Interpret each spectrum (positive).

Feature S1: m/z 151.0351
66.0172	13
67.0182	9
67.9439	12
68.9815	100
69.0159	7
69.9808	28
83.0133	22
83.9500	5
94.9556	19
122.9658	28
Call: No confident match or formula. RT 6.8 min.

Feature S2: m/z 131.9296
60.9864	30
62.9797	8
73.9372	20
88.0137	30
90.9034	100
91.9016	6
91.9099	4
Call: Reads as inorganic or metal-containing ion. RT 6.8 min.

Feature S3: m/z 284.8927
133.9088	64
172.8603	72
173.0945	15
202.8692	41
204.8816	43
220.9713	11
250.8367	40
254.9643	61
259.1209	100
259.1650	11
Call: Reads as inorganic or metal-containing ion. RT 6.8 min.

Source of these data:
Species: Homo sapiens
Instrument: 6540 Q-TOF LC/MS
This injection: material: MAIT cells (CD161+ TCR Va7.2+), intracellular extract; treatment: IL-12/IL-18 plus anti-CD3/CD28; time: 16 h
Study: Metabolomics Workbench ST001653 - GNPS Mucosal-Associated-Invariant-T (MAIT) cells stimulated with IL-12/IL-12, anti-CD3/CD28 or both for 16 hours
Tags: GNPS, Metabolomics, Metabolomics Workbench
